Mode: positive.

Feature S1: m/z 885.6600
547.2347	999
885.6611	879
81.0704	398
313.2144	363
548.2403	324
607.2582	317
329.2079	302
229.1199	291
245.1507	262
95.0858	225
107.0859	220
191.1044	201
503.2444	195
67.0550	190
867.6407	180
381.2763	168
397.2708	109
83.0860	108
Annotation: Small ions: 107.0859 C8H11+, 95.0858 C7H11+, 83.0860 C6H11+, 81.0704 C6H9+. tR 8.7 min.

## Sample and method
Organism or sample type: Euphorbiaceae
Acquired on: Q-Exactive Plus
Preparation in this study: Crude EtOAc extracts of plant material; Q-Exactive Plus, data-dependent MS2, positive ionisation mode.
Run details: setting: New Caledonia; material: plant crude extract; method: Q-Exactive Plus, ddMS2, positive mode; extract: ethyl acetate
Data set: New Caledonian Euphorbiaceae part1
